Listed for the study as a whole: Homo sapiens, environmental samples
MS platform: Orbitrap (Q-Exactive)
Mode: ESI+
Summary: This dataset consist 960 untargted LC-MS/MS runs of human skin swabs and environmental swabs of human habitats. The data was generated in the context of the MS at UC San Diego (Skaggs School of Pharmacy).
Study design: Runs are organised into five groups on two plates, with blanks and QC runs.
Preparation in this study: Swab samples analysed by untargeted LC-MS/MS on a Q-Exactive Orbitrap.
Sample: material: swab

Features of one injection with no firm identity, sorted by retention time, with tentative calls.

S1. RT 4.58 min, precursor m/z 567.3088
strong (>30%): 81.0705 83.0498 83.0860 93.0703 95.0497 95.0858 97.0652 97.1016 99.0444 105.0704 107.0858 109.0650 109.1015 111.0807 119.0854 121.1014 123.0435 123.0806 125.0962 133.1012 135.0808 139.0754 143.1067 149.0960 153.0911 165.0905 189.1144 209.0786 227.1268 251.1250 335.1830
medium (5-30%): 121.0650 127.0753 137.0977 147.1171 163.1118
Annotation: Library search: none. No formula scored well. Small ions: 163.1118 C11H15O+, 147.1171 C11H15+, 143.1067 C8H15O2+, 133.1012 C10H13+, 127.0753 C7H11O2+, 121.0650 C8H9O+, 119.0854 C9H11+, 111.0807 C7H11O+, 109.1015 C8H13+, 109.0650 C7H9O+, 107.0858 C8H11+, 105.0704 C8H9+, 99.0444 C5H7O2+, 97.1016 C7H13+, 97.0652 C6H9O+, 95.0858 C7H11+, 95.0497 C6H7O+, 93.0703 C7H9+, 83.0860 C6H11+, 83.0498 C5H7O+, 81.0705 C6H9+.

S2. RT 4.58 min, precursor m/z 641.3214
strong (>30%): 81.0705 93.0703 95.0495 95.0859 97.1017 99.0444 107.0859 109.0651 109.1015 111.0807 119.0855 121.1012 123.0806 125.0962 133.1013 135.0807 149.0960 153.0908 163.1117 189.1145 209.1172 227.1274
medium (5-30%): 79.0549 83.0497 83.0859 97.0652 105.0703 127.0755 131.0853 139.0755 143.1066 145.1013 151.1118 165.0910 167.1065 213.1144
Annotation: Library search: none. Tentative formulas, best first: C38H45N2O7+ (score 0.13, explains 100%). Small ions: 163.1117 C11H15O+, 151.1118 C10H15O+, 145.1013 C11H13+, 143.1066 C8H15O2+, 133.1013 C10H13+, 131.0853 C10H11+, 127.0755 C7H11O2+, 119.0855 C9H11+, 111.0807 C7H11O+, 109.1015 C8H13+, 109.0651 C7H9O+, 107.0859 C8H11+, 105.0703 C8H9+, 99.0444 C5H7O2+, 97.1017 C7H13+, 97.0652 C6H9O+, 95.0859 C7H11+, 95.0495 C6H7O+, 93.0703 C7H9+, 83.0859 C6H11+, 83.0497 C5H7O+, 81.0705 C6H9+, 79.0549 C6H7+.

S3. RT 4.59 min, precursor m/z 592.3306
strong (>30%): 125.0962 189.1120 [C9H17O4+] 213.1120 [C11H17O4+] 227.1276 [C12H19O4+] 387.2004 [C19H31O8+]
medium (5-30%): 83.0861 [C6H11+] 97.1016 [C7H13+] 107.0858 [C8H11+] 111.0807 [C7H11O+] 125.0598 [C7H9O2+] 139.0753 [C8H11O2+] 143.0702 [C7H11O3+] 153.0909 [C9H13O2+] 157.0859 [C8H13O3+] 171.1015 [C9H15O3+] 175.0964 [C8H15O4+] 199.0963 [C10H15O4+] 214.1152 228.1310 231.1218 [C11H19O5+] 245.1378 [C12H21O5+] 369.1904 [C19H29O7+] 383.2058 [C20H31O7+] 388.2041 397.2218 [C21H33O7+] 401.2164 [C20H33O8+] 402.2202 415.2320 [C21H35O8+] 521.2739 [C28H41O9+ (loss of H9NO3)] 539.2839 [C28H43O10+ (loss of 2 H2O + NH3)] 540.2871 557.2947 [C28H45O11+ (loss of H2O + NH3)] 558.2979
weak (<5%): 135.0805 190.1156 351.1797
Annotation: Best ion formula, uncertain: C28H50NO12+.

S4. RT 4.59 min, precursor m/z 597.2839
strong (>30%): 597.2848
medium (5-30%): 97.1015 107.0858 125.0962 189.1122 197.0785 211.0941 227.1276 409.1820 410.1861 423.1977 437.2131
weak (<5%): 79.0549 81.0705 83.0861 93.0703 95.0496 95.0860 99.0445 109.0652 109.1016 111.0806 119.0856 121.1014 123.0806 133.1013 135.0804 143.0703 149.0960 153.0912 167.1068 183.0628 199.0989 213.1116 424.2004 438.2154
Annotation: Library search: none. No formula scored well. Small ions: 143.0703 C7H11O3+, 133.1013 C10H13+, 119.0856 C9H11+, 111.0806 C7H11O+, 109.1016 C8H13+, 109.0652 C7H9O+, 107.0858 C8H11+, 99.0445 C5H7O2+, 97.1015 C7H13+, 95.0860 C7H11+, 95.0496 C6H7O+, 93.0703 C7H9+, 83.0861 C6H11+, 81.0705 C6H9+, 79.0549 C6H7+.

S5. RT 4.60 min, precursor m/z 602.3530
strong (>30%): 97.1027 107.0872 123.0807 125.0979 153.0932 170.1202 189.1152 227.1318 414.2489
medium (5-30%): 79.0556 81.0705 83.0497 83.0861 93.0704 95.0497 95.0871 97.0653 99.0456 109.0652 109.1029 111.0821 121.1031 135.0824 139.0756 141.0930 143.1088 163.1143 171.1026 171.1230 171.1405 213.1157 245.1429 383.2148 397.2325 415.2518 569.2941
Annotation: Composition C30H52NO11+; not identified further. Another ion of the same compound would help confirm this.

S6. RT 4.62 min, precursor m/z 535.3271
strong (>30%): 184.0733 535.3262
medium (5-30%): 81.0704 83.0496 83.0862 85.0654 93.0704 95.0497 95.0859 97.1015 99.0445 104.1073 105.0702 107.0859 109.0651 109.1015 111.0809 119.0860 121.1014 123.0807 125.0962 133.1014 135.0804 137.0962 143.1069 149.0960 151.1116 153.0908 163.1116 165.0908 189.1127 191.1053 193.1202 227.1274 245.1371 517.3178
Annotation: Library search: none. Tentative formulas, best first: C31H43N4O4+ (score 0.29, explains 100%). Mass differences fit H2O to 517.3178. Small ions: 143.1069 C8H15O2+, 137.0962 C9H13O+, 133.1014 C10H13+, 119.0860 C9H11+, 111.0809 C7H11O+, 109.1015 C8H13+, 109.0651 C7H9O+, 107.0859 C8H11+, 105.0702 C8H9+, 104.1073 C5H14NO+, 99.0445 C5H7O2+, 97.1015 C7H13+, 95.0859 C7H11+, 95.0497 C6H7O+, 93.0704 C7H9+, 85.0654 C5H9O+, 83.0862 C6H11+, 83.0496 C5H7O+, 81.0704 C6H9+. Often a marker: 104.1073 (choline); isomers are possible.

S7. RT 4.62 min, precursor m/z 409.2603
strong (>30%): 409.2583 [C23H37O6+ precursor]
medium (5-30%): 81.0704 [C6H9+] 83.0497 [C5H7O+] 85.0653 [C5H9O+] 93.0703 [C7H9+] 95.0496 [C6H7O+] 95.0859 [C7H11+] 97.0652 [C6H9O+] 99.0445 [C5H7O2+] 99.0808 [C6H11O+] 105.0701 [C8H9+] 107.0858 [C8H11+] 109.0650 [C7H9O+] 109.1014 [C8H13+] 111.0808 [C7H11O+] 119.0858 [C9H11+] 121.1014 123.0442 [C7H7O2+] 123.0805 125.0599 [C7H9O2+] 125.0962 127.0754 [C7H11O2+] 127.1119 [C8H15O+] 133.1013 [C10H13+] 135.0803 145.1014 [C11H13+] 149.0961 151.1119 [C10H15O+] 159.1167 [C12H15+] 161.0961 [C11H13O+] 163.1117 [C11H15O+] 165.0910 [C10H13O2+] 205.1224 [C13H17O2+] 223.1325 [C13H19O3+] 251.2002 [C16H27O2+] 257.0442
Annotation: Best ion formula, uncertain: C23H37O6+. The call may need more than this one scan.

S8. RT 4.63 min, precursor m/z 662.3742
strong (>30%): 97.1015 [C7H13+] 125.0962 189.1119 [C9H17O4+] 227.1273 [C12H19O4+]
medium (5-30%): 79.0547 [C6H7+] 81.0705 [C6H9+] 83.0497 [C5H7O+] 83.0861 [C6H11+] 93.0703 [C7H9+] 95.0496 [C6H7O+] 95.0860 [C7H11+] 97.0652 [C6H9O+] 107.0858 [C8H11+] 109.0651 [C7H9O+] 109.1015 [C8H13+] 111.0809 [C7H11O+] 119.0858 [C9H11+] 121.1012 123.0806 133.1011 [C10H13+] 135.0806 145.1012 [C11H13+] 149.0959 151.1117 [C10H15O+] 153.0909 [C9H13O2+] 163.1115 [C11H15O+] 167.1066 [C10H15O2+] 171.1036 [C12H13N+•] 213.1117 [C11H17O4+] 228.1313 245.1416 [C15H19NO2+•] 397.2229 [C21H33O7+] 415.2328 [C21H35O8+] 439.2335 [C23H35O8+] 591.3160 [C32H47O10+ (loss of H9NO3)] 609.3254 [C32H49O11+ (loss of 2 H2O + NH3)]
Annotation: Best ion formula, uncertain: C32H56NO13+. A better scan would help confirm this.

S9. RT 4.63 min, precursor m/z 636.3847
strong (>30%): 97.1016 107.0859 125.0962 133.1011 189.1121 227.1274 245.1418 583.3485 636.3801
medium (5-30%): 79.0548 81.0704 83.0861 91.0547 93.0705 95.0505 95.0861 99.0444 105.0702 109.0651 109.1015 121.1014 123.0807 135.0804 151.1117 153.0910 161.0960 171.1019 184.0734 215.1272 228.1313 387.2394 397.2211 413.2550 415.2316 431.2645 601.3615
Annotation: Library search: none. Tentative formulas, best first: C33H54N3O9+ (score 0.20, explains 100%). Small ions: 171.1019 C9H15O3+, 151.1117 C10H15O+, 133.1011 C10H13+, 109.1015 C8H13+, 109.0651 C7H9O+, 107.0859 C8H11+, 105.0702 C8H9+, 99.0444 C5H7O2+, 97.1016 C7H13+, 95.0861 C7H11+, 93.0705 C7H9+, 91.0547 C7H7+, 83.0861 C6H11+, 81.0704 C6H9+, 79.0548 C6H7+. Often a marker: 91.0547 (benzyl or tropylium); isomers are possible.

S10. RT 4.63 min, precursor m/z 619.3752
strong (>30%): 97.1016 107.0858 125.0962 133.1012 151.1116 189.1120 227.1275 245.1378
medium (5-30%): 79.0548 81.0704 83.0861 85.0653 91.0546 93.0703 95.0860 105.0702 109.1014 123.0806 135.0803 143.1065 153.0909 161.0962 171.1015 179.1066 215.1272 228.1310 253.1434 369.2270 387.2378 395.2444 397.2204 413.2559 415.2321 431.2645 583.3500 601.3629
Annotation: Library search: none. No formula scored well. Small ions: 133.1012 C10H13+, 109.1014 C8H13+, 107.0858 C8H11+, 105.0702 C8H9+, 97.1016 C7H13+, 95.0860 C7H11+, 93.0703 C7H9+, 91.0546 C7H7+, 85.0653 C5H9O+, 83.0861 C6H11+, 81.0704 C6H9+, 79.0548 C6H7+.

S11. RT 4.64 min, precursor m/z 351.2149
strong (>30%): 351.2142 [C18H32NaO5+ precursor]
medium (5-30%): 79.0549 [C6H7+] 81.0705 [C6H9+] 85.0653 [C5H9O+] 93.0703 [C7H9+] 95.0497 [C6H7O+] 95.0860 [C7H11+] 97.0652 [C6H9O+] 99.0444 [C5H7O2+] 99.0808 [C6H11O+] 105.0702 [C8H9+] 107.0858 [C8H11+] 109.0651 [C7H9O+] 109.1015 [C8H13+] 111.0819 119.0858 [C9H11+] 121.0662 121.1014 123.0804 125.0962 131.0855 [C10H11+] 133.1011 [C10H13+] 135.0804 135.1170 [C10H15+] 137.0963 [C9H13O+] 145.1012 [C11H13+] 147.1168 [C11H15+] 149.0959 151.1117 [C10H15O+] 159.1167 [C12H15+] 163.1122 [C11H15O+] 165.0909 [C10H13O2+] 165.1295 183.1015 [C10H15O3+] 189.1272 [C13H17O+] 333.2100
Annotation: Best ion formula, uncertain: C18H32NaO5+.

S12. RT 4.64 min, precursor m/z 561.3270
strong (>30%): 83.0861 [C6H11+] 97.1016 [C7H13+] 111.0807 [C7H11O+] 125.0962 175.0964 [C8H15O4+] 189.1120 [C9H17O4+] 213.1119 [C11H17O4+] 227.1275 [C12H19O4+] 355.2111 [C19H31O6+] 373.2216 [C19H33O7+]
medium (5-30%): 79.0548 [C6H7+] 81.0704 [C6H9+] 107.0858 [C8H11+] 126.0995 129.0910 [C7H13O2+] 135.0804 139.0753 [C8H11O2+] 143.1066 [C8H15O2+] 153.0909 [C9H13O2+] 157.0858 [C8H13O3+] 171.1013 [C9H15O3+] 190.1154 228.1310 231.1223 [C11H19O5+] 245.1379 [C12H21O5+] 356.2145 369.2268 [C20H33O6+] 374.2251 383.2056 [C20H31O7+] 387.2372 [C20H35O7+] 401.2166 [C20H33O8+] 415.2325 [C21H35O8+] 525.3052 [C28H45O9+ (loss of 2 H2O)] 526.3088 543.3162 [C28H47O10+ (loss of H2O)] 544.3190
Annotation: Best ion formula, uncertain: C28H49O11+.

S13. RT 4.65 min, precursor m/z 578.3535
strong (>30%): 83.0861 [C6H11+] 97.1016 [C7H13+] 111.0807 [C7H11O+] 125.0962 175.0964 [C8H15O4+] 189.1120 [C9H17O4+] 213.1119 [C11H17O4+] 227.1275 [C12H19O4+] 245.1378 [C12H21O5+] 355.2110 [C19H31O6+] 373.2216 [C19H33O7+] 387.2373 [C20H35O7+] 401.2164 [C20H33O8+] 525.3050 [C28H45O9+ (loss of 2 H2O + NH3)] 543.3158 [C28H47O10+ (loss of H2O + NH3)]
medium (5-30%): 79.0547 [C6H7+] 107.0858 [C8H11+] 126.0995 129.0910 [C7H13O2+] 139.0753 [C8H11O2+] 143.1066 [C8H15O2+] 153.0908 [C9H13O2+] 157.0858 [C8H13O3+] 171.1014 [C9H15O3+] 190.1153 228.1310 231.1224 [C11H19O5+] 356.2144 369.2269 [C20H33O6+] 374.2252 383.2056 388.2406 402.2198 415.2320 [C21H35O8+] 526.3085 544.3188
Annotation: Best ion formula, uncertain: C28H52NO11+.

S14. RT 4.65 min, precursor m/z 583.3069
strong (>30%): 583.3083 [C28H48NaO11+ precursor]
medium (5-30%): 97.1016 [C7H13+] 125.0962 189.1119 [C9H17O4+] 211.0939 [C9H16NaO4+] 227.1275 [C12H19O4+] 395.2036 [C19H32NaO7+] 409.2191 [C20H34NaO7+] 423.1975 [C20H32NaO8+]
weak (<5%): 79.0548 [C6H7+] 81.0704 [C6H9+] 83.0861 [C6H11+] 93.0702 [C7H9+] 95.0859 [C7H11+] 99.0445 [C5H7O2+] 107.0859 [C8H11+] 109.0650 [C7H9O+] 109.1014 [C8H13+] 111.0807 [C7H11O+] 123.0420 [C5H8NaO2+] 123.0806 133.1010 [C10H13+] 135.0805 143.1067 [C8H15O2+] 153.0909 [C9H13O2+] 169.0837 [C7H14NaO3+] 171.1035 175.0985 183.0995 [C8H16NaO3+] 197.0784 [C8H14NaO4+] 213.1119 [C11H17O4+] 249.1093 [C12H18NaO4+] 396.2065 410.2232 424.2009 437.2135 [C21H34NaO8+]
Annotation: Best ion formula, uncertain: C28H48NaO11+.

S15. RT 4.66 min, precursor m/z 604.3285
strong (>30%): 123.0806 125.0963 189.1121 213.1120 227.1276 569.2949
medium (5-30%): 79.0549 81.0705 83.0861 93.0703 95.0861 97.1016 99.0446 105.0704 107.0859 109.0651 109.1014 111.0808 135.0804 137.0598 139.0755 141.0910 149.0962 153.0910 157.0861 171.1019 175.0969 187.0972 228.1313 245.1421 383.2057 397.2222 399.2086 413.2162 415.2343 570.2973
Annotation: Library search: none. No formula scored well. Small ions: 171.1019 C9H15O3+, 157.0861 C8H13O3+, 141.0910 C8H13O2+, 111.0808 C7H11O+, 109.1014 C8H13+, 109.0651 C7H9O+, 107.0859 C8H11+, 105.0704 C8H9+, 99.0446 C5H7O2+, 97.1016 C7H13+, 95.0861 C7H11+, 93.0703 C7H9+, 83.0861 C6H11+, 81.0705 C6H9+, 79.0549 C6H7+.

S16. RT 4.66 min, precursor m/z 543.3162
strong (>30%): 83.0861 [C6H11+] 97.1016 [C7H13+] 101.0601 [C5H9O2+] 107.0858 [C8H11+] 111.0808 [C7H11O+] 125.0962 175.0968 [C8H15O4+] 189.1121 [C9H17O4+] 227.1275 [C12H19O4+] 543.3220 [C28H47O10+ precursor]
medium (5-30%): 79.0549 [C6H7+] 81.0704 [C6H9+] 83.0497 [C5H7O+] 85.0654 [C5H9O+] 93.0703 [C7H9+] 95.0495 [C6H7O+] 95.0860 [C7H11+] 97.0653 [C6H9O+] 99.0445 [C5H7O2+] 109.0651 [C7H9O+] 109.1015 [C8H13+] 123.0806 127.1119 [C8H15O+] 129.0910 [C7H13O2+] 133.1013 [C10H13+] 135.0805 139.0753 [C8H11O2+] 143.1066 [C8H15O2+] 153.0910 [C9H13O2+] 155.1068 [C9H15O2+] 157.0878 163.1117 [C11H15O+] 213.1117 [C11H17O4+] 355.2113 [C19H31O6+] 369.2289 [C20H33O6+] 525.3047 [C28H45O9+ (loss of H2O)]
Annotation: Best ion formula, uncertain: C28H47O10+.
